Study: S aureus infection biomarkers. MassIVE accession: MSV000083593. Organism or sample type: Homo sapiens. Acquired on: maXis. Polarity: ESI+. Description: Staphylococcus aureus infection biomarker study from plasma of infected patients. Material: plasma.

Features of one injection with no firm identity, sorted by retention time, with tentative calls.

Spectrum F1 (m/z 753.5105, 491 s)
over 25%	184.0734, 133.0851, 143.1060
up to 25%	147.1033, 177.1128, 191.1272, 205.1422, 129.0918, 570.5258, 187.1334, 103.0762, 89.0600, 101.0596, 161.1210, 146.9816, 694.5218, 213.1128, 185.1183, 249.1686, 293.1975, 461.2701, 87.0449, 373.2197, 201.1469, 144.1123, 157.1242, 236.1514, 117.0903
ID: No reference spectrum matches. No formula scored well. Small ions: 129.0918 C7H13O2+, 103.0762 C5H11O2+, 89.0600 C4H9O2+, 87.0449 C4H7O2+.

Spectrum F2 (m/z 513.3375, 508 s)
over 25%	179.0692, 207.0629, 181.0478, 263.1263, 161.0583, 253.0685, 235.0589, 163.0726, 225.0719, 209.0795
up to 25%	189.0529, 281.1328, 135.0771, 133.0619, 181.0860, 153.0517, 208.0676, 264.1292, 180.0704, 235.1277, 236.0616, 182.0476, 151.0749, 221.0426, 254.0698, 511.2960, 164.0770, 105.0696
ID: Likely formula C28H48O8 ([M+H]+, ion C28H49O8+).
Peak assignments: 105.0696 C8H9+ | 151.0749 C9H11O2+ | 161.0583 C10H9O2+ | 179.0692 C10H11O3+ | 181.0478 C9H9O4+ | 181.0860 C10H13O3+ | 189.0529 C11H9O3+ | 207.0629 C11H11O4+ | 209.0795 C11H13O4+ | 221.0426 C11H9O5+ | 235.0589 C12H11O5+ | 253.0685 C12H13O6+ | 263.1263 C15H19O4+

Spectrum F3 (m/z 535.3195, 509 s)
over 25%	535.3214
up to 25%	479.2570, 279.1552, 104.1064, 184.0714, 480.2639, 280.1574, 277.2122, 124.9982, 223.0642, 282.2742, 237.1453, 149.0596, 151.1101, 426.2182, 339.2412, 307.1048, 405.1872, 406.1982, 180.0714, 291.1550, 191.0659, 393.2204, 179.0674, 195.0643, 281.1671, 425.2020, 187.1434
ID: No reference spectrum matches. No formula scored well. Losses from the precursor: C4H8 to 479.2570. Small ions: 104.1064 C5H14NO+. Often a marker: 104.1064 (choline); isomers are possible.

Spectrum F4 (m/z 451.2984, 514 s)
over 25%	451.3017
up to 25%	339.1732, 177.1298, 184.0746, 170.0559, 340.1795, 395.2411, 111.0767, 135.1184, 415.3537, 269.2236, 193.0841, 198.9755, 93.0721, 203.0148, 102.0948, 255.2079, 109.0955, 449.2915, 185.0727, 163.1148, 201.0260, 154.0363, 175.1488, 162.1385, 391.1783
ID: Tentative composition C24H44NaO6+. A better scan would help confirm this.
Peak assignments: 111.0767 C5H12NaO+ | 175.1488 C13H19+ | 339.1732 C16H28NaO6+ | 395.2411 C20H36NaO6+ (C4H8 lost) | 451.3017 C24H44NaO6+ (precursor)

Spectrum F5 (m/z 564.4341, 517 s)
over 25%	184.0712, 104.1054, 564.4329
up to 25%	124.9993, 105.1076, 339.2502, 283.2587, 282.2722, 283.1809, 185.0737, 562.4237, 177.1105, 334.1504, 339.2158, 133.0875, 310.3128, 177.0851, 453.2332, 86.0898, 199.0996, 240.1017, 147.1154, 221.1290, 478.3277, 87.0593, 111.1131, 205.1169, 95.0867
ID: A weak lead: LPC O-22:1, C30H62NO6P, [M+H]+.
Peak assignments: 104.1054 C5H14NO+ | 124.9993 C2H6O4P+ | 184.0712 C5H15NO4P+ | 564.4329 C30H63NO6P+ (precursor)

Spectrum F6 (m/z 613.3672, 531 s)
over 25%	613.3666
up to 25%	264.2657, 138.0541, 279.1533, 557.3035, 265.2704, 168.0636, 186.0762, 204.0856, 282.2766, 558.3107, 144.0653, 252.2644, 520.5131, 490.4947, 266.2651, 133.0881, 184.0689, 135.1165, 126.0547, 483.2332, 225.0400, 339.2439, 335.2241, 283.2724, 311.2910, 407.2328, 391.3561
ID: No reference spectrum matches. No formula scored well. Losses from the precursor: C4H8 to 557.3035. Small ions: 135.1165 C10H15+.

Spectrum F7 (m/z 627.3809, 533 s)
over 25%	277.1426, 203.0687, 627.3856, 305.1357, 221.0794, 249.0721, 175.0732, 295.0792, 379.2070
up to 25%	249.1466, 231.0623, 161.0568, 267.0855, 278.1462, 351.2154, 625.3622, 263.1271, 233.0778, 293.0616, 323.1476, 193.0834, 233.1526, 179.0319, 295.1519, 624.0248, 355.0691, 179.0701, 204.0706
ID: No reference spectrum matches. Ranked ion formulas (unconfirmed): C35H56NaO8+, score 0.10.

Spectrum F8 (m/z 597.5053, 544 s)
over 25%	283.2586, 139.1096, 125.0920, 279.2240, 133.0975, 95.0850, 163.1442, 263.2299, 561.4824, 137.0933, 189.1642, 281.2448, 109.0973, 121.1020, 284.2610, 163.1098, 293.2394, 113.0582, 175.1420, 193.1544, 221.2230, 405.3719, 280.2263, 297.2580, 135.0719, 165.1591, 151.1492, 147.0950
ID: Tentative composition C36H69O6+. A better scan would help confirm this. Some main peaks are unassigned, so the spectrum may be mixed.

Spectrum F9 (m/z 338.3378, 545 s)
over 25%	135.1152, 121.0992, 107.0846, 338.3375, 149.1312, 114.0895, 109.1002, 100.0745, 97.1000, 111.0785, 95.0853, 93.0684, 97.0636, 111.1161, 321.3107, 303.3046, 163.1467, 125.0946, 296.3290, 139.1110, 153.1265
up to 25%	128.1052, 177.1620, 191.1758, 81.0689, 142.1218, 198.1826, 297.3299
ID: Ion formula C22H44NO+; adduct and structure open. A better scan would help confirm this.
Peak assignments: 81.0689 C6H9+ | 93.0684 C7H9+ | 95.0853 C7H11+ | 97.0636 C6H9O+ | 97.1000 C7H13+ | 100.0745 C5H10NO+ | 107.0846 C8H11+ | 109.1002 C8H13+ | 111.0785 C7H11O+ | 111.1161 C8H15+ | 114.0895 C6H12NO+ | 121.0992 C9H13+ | 125.0946 C8H13O+ | 128.1052 C7H14NO+ | 135.1152 C10H15+ | 139.1110 C9H15O+ | 142.1218 C8H16NO+ | 149.1312 C11H17+ | 153.1265 C10H17O+ | 163.1467 C12H19+ | 177.1620 C13H21+ | 198.1826 C12H24NO+ | 296.3290 C20H42N+ (C2H2O lost) | 303.3046 C22H39+ (H2O + NH3 lost) | 321.3107 C22H41O+ (NH3 lost) | 338.3375 C22H44NO+ (precursor)

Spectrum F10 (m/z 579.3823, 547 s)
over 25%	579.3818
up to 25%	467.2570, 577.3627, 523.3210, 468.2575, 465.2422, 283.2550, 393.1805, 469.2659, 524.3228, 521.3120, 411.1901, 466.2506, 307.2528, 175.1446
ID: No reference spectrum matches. Ranked ion formulas (unconfirmed): C33H56O6P+, score 0.10. Losses from the precursor: C4H8 to 523.3210.

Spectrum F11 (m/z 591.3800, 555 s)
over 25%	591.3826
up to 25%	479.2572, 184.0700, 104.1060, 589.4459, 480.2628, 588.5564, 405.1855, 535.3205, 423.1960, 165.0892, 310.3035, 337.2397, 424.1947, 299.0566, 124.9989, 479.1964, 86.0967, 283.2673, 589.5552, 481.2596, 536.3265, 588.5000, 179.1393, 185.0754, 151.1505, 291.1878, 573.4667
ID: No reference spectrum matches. No formula scored well. Losses from the precursor: C4H8 to 535.3205. Small ions: 104.1060 C5H14NO+, 86.0967 C5H12N+. Often a marker: 104.1060 (choline); isomers are possible.

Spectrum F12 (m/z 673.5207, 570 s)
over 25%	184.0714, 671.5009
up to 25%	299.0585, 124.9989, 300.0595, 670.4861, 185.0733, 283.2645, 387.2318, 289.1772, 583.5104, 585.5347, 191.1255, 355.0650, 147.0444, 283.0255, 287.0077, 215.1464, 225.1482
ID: Tentative composition C37H74N2O6P+.
Peak assignments: 184.0714 C5H15NO4P+

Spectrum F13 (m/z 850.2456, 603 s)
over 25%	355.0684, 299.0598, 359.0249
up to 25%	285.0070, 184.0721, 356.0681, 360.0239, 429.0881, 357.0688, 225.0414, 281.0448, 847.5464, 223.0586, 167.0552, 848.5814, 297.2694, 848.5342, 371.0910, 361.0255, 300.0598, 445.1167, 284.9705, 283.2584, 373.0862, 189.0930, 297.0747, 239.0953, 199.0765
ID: Reads as siloxane background ion.

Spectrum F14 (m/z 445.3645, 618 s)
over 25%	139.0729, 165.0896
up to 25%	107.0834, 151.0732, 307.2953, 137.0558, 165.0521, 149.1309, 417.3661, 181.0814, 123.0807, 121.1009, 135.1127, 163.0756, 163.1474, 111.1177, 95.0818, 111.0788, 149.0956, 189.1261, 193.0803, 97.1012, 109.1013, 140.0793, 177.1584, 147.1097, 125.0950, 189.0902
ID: Ion formula C29H49O3+; adduct and structure open.
Peak assignments: 97.1012 C7H13+ | 107.0834 C8H11+ | 109.1013 C8H13+ | 111.0788 C7H11O+ | 111.1177 C8H15+ | 121.1009 C9H13+ | 123.0807 C8H11O+ | 125.0950 C8H13O+ | 149.0956 C10H13O+ | 149.1309 C11H17+ | 151.0732 C9H11O2+ | 163.0756 C10H11O2+ | 163.1474 C12H19+ | 165.0896 C10H13O2+ | 189.0902 C12H13O2+ | 189.1261 C13H17O+ | 307.2953 C21H39O+

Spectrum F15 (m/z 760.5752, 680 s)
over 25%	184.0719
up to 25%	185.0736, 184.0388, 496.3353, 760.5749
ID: Probably PC 34:1, C42H82NO8P, as [M+H]+.
Peak assignments: 184.0388 C11H6NO2+ | 184.0719 C5H15NO4P+ | 496.3353 C24H51NO7P+ | 760.5749 C42H83NO8P+ (precursor)
